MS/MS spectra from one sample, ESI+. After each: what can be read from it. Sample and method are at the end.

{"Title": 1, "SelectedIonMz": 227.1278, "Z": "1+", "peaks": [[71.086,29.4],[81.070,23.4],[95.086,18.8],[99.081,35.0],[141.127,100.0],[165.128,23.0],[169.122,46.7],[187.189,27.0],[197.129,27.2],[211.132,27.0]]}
Ion C12H19O4+, likely [M+H]+ of C12H18O4; structure open. Elutes at 9.3 min.
Assigned peaks: 71.086 C5H11+; 81.070 C6H9+; 95.086 C7H11+; 99.081 C6H11O+; 141.127 C9H17O+ (C3H2O3 lost); 165.128 C11H17O+ (CH2O3 lost); 169.122 C10H17O2+ (C2H2O2 lost)

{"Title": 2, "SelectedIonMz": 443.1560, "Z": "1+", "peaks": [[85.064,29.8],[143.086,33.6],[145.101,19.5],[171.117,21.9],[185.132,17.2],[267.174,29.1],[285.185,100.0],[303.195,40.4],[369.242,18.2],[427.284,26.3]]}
Best ion formula, uncertain: C21H23N4O7+. This ion alone may not settle the call. Elutes at 9.3 min.

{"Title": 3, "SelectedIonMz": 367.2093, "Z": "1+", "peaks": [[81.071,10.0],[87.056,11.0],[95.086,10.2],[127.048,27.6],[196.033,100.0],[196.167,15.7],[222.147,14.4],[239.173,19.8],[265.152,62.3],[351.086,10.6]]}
Best ion formula, uncertain: C18H32NaO6+. This spectrum alone may not be enough to confirm it. Much of the strong signal is not assigned to this ion. Elutes at 9.3 min.

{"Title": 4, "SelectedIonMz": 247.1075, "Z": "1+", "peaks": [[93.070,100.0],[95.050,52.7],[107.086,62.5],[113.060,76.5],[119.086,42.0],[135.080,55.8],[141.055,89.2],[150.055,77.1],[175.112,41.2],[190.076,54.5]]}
Best ion formula, uncertain: C13H15N2O3+. This ion alone may not settle the call. Elutes at 9.3 min.
Assigned peaks: 93.070 C7H9+; 95.050 C6H7O+; 107.086 C8H11+; 113.060 C6H9O2+; 119.086 C9H11+; 135.080 C9H11O+; 141.055 C7H9O3+; 150.055 C8H8NO2+ (C5H7NO lost); 175.112 C12H15O+ (CN2O2 lost)

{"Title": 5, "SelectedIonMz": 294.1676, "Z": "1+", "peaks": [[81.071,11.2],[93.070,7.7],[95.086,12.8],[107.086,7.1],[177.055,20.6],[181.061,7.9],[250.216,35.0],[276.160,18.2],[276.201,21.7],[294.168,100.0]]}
The ion is C14H25NNaO4+. This ion alone may not settle the call. Elutes at 9.3 min.

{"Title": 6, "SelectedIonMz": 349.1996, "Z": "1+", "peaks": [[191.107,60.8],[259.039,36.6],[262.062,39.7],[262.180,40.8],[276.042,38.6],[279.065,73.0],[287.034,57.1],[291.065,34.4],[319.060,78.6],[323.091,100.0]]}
Best ion formula, uncertain: C20H29O5+. This scan alone may not settle the call. Much of the strong signal is not assigned to this ion. Elutes at 9.3 min.

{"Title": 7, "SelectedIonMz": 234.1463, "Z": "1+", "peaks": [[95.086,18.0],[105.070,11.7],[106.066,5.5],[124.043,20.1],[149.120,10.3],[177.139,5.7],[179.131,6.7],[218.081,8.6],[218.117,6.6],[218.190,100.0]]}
The ion is C12H21NNaO2+. This ion alone may not settle the call. Much of the strong signal is not assigned to this ion. Elutes at 9.3 min.

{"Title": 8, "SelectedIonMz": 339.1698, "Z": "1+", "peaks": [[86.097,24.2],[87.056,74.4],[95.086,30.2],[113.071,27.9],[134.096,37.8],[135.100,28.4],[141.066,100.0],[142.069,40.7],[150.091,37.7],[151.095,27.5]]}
Small ions: 150.091 C9H12NO+, 141.066 C6H9N2O2+, 134.096 C9H12N+, 113.071 C5H9N2O+, 95.086 C7H11+, 87.056 C3H7N2O+, 86.097 C5H12N+. Possible markers: 86.097 (leucine or isoleucine immonium). Elutes at 9.3 min.

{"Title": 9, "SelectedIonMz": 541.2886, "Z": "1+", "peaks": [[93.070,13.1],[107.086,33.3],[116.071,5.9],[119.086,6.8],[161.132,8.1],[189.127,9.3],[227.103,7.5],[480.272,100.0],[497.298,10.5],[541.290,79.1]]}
Tentatively COC1CCC=C(C)C(=O)Nc2ccc(O)c(c2)CC(C)CC(OC)C(O)C(C)C=C(C)C1OC(N)=O or a related isomer (C28H42N2O7, [M+Na]+). Elutes at 9.4 min.
Assigned peaks: 93.070 C7H9+; 107.086 C8H11+; 116.071 C5H10NO2+; 119.086 C9H11+; 161.132 C12H17+; 189.127 C13H17O+; 227.103 C10H15N2O4+; 480.272 C27H39NNaO5+ (CH3NO2 lost); 497.298 C27H42N2NaO5+ (CO2 lost); 541.290 precursor

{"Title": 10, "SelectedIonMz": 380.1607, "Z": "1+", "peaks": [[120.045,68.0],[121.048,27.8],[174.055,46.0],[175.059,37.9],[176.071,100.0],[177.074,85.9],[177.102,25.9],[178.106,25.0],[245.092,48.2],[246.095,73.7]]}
Not annotated. Elutes at 9.4 min.

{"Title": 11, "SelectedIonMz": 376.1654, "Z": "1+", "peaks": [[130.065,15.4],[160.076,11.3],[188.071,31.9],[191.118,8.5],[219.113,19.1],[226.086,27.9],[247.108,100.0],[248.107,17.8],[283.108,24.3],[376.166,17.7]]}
Ion C22H22N3O3+, likely [M+H]+ of C22H21N3O3; structure open. Elutes at 9.4 min.
Assigned peaks: 130.065 C9H8N+; 160.076 C10H10NO+; 188.071 C11H10NO2+; 191.118 C11H15N2O+; 219.113 C12H15N2O2+; 226.086 C14H12NO2+; 247.108 C13H15N2O3+; 248.107 C17H14NO+; 283.108 C16H15N2O3+ (C6H7N lost); 376.166 precursor

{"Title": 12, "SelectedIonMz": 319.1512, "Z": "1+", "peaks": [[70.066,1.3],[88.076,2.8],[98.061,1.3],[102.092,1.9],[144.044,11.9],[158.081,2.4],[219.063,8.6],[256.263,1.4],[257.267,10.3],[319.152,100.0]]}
Small ions: 158.081 C7H12NO3+, 102.092 C5H12NO+, 98.061 C5H8NO+, 88.076 C4H10NO+. Elutes at 9.4 min.

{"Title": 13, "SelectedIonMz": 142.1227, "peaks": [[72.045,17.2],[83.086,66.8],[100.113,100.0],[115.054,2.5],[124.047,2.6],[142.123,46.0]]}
Ion C8H16NO+, likely [M+H]+ of C8H15NO; structure open. Elutes at 9.4 min.
Assigned peaks: 72.045 C3H6NO+ (C5H10 lost); 83.086 C6H11+ (C2H5NO lost); 100.113 C6H14N+ (C2H2O lost); 142.123 precursor

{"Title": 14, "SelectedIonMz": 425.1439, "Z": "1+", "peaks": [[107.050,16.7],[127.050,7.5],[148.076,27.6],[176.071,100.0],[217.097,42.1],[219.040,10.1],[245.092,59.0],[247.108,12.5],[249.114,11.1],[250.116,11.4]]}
Ion C21H21N4O6+, likely [M+H]+ of C21H20N4O6; structure open. Class: Carboxylic acids and derivatives. Elutes at 9.4 min.
Assigned peaks: 107.050 C7H7O+; 127.050 C5H7N2O2+; 148.076 C9H10NO+; 176.071 C10H10NO2+; 217.097 C12H13N2O2+; 219.040 C10H7N2O4+; 245.092 C13H13N2O3+; 247.108 C13H15N2O3+; 249.114 C15H13N4+

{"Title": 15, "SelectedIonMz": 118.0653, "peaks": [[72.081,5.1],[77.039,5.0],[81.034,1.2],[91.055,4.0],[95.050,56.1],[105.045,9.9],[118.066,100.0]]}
Best ion formula, uncertain: C8H8N+. This scan alone may not settle the call. Elutes at 9.5 min.

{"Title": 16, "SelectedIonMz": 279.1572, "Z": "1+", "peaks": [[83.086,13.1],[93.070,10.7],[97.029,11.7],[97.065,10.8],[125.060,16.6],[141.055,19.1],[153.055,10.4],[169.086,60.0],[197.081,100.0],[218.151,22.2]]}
Ion C14H24NaO4+, likely [M+Na]+ of C14H24O4; structure open. This scan alone may not settle the call. Elutes at 9.5 min.
Assigned peaks: 83.086 C6H11+; 93.070 C7H9+; 97.029 C5H5O2+; 97.065 C6H9O+; 125.060 C7H9O2+; 141.055 C7H9O3+; 153.055 C8H9O3+; 169.086 C9H13O3+

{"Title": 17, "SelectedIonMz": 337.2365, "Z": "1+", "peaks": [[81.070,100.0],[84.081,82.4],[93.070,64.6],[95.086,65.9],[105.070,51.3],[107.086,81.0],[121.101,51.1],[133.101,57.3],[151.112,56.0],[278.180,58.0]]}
Small ions: 151.112 C10H15O+, 133.101 C10H13+, 121.101 C9H13+, 107.086 C8H11+, 105.070 C8H9+, 95.086 C7H11+, 93.070 C7H9+, 84.081 C5H10N+, 81.070 C6H9+. Possible markers: 84.081 (lysine or pipecolate immonium). Elutes at 9.5 min.

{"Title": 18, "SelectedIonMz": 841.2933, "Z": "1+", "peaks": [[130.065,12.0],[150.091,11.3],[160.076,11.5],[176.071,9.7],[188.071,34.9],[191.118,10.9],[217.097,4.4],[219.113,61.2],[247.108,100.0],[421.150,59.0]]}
Ion C44H41N8O10+, likely [2M+H]+ of C22H20N4O5; structure open. This ion alone may not settle the call. Elutes at 9.5 min.
Assigned peaks: 130.065 C9H8N+; 150.091 C9H12NO+; 160.076 C10H10NO+; 176.071 C10H10NO2+; 188.071 C11H10NO2+; 191.118 C11H15N2O+; 217.097 C12H13N2O2+; 219.113 C12H15N2O2+; 247.108 C13H15N2O3+

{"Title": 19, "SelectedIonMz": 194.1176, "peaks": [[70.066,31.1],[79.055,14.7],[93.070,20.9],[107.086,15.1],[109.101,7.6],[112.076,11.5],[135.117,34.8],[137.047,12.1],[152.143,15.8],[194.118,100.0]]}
Ion C11H16NO2+, likely [M+H]+ of C11H15NO2; structure open. Elutes at 9.5 min.
Assigned peaks: 70.066 C4H8N+; 79.055 C6H7+; 93.070 C7H9+; 107.086 C8H11+ (C3H5NO2 lost); 109.101 C8H13+ (C3H3NO2 lost); 112.076 C6H10NO+ (C5H6O lost); 135.117 C10H15+ (CHNO2 lost); 137.047 C7H7NO2+•; 194.118 precursor
Ranked candidates for C11H15NO2 [M+H]+: 4-(Butylamino)benzoic acid, CCCCNc1ccc(C(=O)O)cc1 (0.40); other (0.60)

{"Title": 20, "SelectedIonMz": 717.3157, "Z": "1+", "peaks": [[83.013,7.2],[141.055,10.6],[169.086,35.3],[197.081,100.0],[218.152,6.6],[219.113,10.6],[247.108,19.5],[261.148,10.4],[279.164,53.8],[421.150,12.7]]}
Small ions: 141.055 C7H9O3+, 83.013 C4H3O2+. Elutes at 9.5 min.

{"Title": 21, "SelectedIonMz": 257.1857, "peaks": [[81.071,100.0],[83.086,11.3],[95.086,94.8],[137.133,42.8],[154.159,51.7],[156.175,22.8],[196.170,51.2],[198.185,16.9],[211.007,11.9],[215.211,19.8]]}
Ion C13H25N2O3+, likely [M+H]+ of C13H24N2O3; structure open. Elutes at 9.5 min.
Assigned peaks: 81.071 C6H9+; 83.086 C6H11+; 95.086 C7H11+; 137.133 C10H17+; 154.159 C10H20N+; 156.175 C10H22N+; 196.170 C12H22NO+ (CH3NO2 lost); 198.185 C12H24NO+ (CHNO2 lost)

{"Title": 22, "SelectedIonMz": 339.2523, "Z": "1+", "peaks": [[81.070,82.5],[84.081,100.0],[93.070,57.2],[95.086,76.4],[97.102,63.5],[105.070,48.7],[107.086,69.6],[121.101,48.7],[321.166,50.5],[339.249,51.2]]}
Small ions: 121.101 C9H13+, 107.086 C8H11+, 105.070 C8H9+, 97.102 C7H13+, 95.086 C7H11+, 93.070 C7H9+, 84.081 C5H10N+, 81.070 C6H9+. Possible markers: 84.081 (lysine or pipecolate immonium). Elutes at 9.5 min.

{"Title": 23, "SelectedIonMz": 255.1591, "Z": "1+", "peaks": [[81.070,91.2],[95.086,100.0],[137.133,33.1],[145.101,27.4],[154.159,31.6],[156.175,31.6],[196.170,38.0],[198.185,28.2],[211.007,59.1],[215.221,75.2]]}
Ion C14H23O4+, likely [M+H]+ of C14H22O4; structure open. Elutes at 9.6 min.
Assigned peaks: 81.070 C6H9+; 95.086 C7H11+; 137.133 C10H17+; 145.101 C11H13+

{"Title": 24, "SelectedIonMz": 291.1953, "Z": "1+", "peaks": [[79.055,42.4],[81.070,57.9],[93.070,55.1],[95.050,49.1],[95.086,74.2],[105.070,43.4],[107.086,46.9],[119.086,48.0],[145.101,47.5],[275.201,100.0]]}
The ion is C18H27O3+. Elutes at 9.6 min.
Assigned peaks: 79.055 C6H7+; 81.070 C6H9+; 93.070 C7H9+; 95.050 C6H7O+; 95.086 C7H11+; 105.070 C8H9+; 107.086 C8H11+; 119.086 C9H11+; 145.101 C11H13+

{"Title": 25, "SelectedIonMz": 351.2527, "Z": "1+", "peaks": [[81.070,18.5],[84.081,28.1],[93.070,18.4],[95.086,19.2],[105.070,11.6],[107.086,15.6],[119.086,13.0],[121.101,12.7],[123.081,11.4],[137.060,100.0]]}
Small ions: 123.081 C8H11O+, 121.101 C9H13+, 119.086 C9H11+, 107.086 C8H11+, 105.070 C8H9+, 95.086 C7H11+, 93.070 C7H9+, 84.081 C5H10N+, 81.070 C6H9+. Possible markers: 84.081 (lysine or pipecolate immonium). Elutes at 9.6 min.

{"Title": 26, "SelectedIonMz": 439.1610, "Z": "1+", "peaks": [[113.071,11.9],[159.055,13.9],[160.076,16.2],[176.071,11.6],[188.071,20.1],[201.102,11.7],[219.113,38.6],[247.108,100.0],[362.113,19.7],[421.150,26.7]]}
Tentatively O-thaxtomin A, CN1C(=O)C(O)(Cc2ccccc2O)N(C)C(=O)C1Cc1c[nH]c2cccc([N+](=O)[O-])c12 or a related isomer (C22H22N4O6, [M+H]+). Class: Carboxylic acids and derivatives. Elutes at 9.6 min.
Assigned peaks: 113.071 C5H9N2O+; 159.055 C9H7N2O+; 160.076 C10H10NO+; 176.071 C10H10NO2+; 188.071 C11H10NO2+; 201.102 C12H13N2O+; 219.113 C12H15N2O2+; 247.108 C13H15N2O3+; 362.113 C20H16N3O4+ (C2H7NO2 lost); 421.150 C22H21N4O5+ (H2O lost)

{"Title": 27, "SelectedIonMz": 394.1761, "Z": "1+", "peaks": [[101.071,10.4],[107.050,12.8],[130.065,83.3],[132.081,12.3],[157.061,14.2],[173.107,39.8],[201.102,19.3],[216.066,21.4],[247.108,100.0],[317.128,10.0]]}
Tentatively p-Thaxtomin A, CN1C(=O)C(O)(Cc2cccc(O)c2)N(C)C(=O)C1Cc1c[nH]c2ccccc12 or a related isomer (C22H23N3O4, [M+H]+). Class: Carboxylic acids and derivatives. Elutes at 9.6 min.
Assigned peaks: 101.071 C4H9N2O+; 107.050 C7H7O+; 130.065 C9H8N+; 132.081 C9H10N+; 157.061 C6H9N2O3+; 173.107 C11H13N2+; 201.102 C12H13N2O+; 216.066 C12H10NO3+; 247.108 C13H15N2O3+; 317.128 C20H17N2O2+ (C2H7NO2 lost)
Ranked candidates for C22H23N3O4 [M+H]+: p-Thaxtomin A, CN1C(=O)C(O)(Cc2cccc(O)c2)N(C)C(=O)C1Cc1c[nH]c2ccccc12 (0.13); other (0.87)

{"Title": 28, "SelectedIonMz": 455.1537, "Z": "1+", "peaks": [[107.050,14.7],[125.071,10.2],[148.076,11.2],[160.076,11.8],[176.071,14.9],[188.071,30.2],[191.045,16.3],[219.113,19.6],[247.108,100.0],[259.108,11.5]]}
Ranked ion formulas (unconfirmed): C15H28N4O10P+ (96% of fragment height). Small ions: 160.076 C10H10NO+, 125.071 C6H9N2O+, 107.050 C7H7O+. Elutes at 9.7 min.

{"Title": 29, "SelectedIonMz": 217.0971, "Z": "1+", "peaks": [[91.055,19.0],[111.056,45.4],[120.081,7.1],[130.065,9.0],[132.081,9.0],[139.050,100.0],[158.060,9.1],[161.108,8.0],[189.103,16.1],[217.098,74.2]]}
Ion C12H13N2O2+, likely [M+H]+ of C12H12N2O2; structure open. Elutes at 9.7 min.
Assigned peaks: 91.055 C7H7+; 111.056 C5H7N2O+; 120.081 C8H10N+ (C4H3NO2 lost); 130.065 C9H8N+ (C3H5NO2 lost); 132.081 C9H10N+ (C3H3NO2 lost); 139.050 C6H7N2O2+ (C6H6 lost); 158.060 C10H8NO+ (C2H5NO lost); 161.108 C10H13N2+ (C2O2 lost); 189.103 C11H13N2O+ (CO lost); 217.098 precursor

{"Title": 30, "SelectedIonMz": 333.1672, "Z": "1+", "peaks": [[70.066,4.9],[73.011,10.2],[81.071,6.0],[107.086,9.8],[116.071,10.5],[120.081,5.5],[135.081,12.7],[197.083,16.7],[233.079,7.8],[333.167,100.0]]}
Small ions: 135.081 C9H11O+, 120.081 C8H10N+, 116.071 C5H10NO2+, 107.086 C8H11+. Possible markers: 120.081 (phenylalanine immonium). Elutes at 9.7 min.

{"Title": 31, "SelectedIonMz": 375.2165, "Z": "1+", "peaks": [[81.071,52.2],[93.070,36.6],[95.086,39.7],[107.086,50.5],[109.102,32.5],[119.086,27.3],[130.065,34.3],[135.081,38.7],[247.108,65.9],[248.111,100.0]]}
Small ions: 135.081 C9H11O+, 130.065 C9H8N+, 119.086 C9H11+, 109.102 C8H13+, 107.086 C8H11+, 95.086 C7H11+, 93.070 C7H9+. Possible markers: 130.065 (indole methylene). Elutes at 9.7 min.

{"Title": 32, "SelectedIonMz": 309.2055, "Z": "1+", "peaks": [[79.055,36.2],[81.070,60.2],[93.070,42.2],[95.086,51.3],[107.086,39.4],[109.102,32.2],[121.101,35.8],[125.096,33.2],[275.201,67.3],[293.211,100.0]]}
The ion is C18H29O4+. Elutes at 9.7 min.
Assigned peaks: 79.055 C6H7+; 81.070 C6H9+; 93.070 C7H9+; 95.086 C7H11+; 107.086 C8H11+; 109.102 C8H13+; 121.101 C9H13+; 125.096 C8H13O+

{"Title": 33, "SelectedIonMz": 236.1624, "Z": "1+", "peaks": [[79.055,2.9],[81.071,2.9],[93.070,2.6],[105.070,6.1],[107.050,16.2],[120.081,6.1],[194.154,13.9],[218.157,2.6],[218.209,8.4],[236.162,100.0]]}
No annotation. Elutes at 9.8 min.

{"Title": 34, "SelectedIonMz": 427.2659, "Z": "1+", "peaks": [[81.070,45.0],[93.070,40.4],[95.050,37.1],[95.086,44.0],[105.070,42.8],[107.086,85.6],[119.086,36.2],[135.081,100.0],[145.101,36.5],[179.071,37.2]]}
Small ions: 145.101 C11H13+, 135.081 C9H11O+, 119.086 C9H11+, 107.086 C8H11+, 105.070 C8H9+, 95.086 C7H11+, 95.050 C6H7O+, 93.070 C7H9+, 81.070 C6H9+. Elutes at 9.8 min.

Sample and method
Organism or sample type: Streptomyces scabies
Acquired on: Q Exactive
Genotype: wild type
Extract: methanol
Medium: OBA
Title: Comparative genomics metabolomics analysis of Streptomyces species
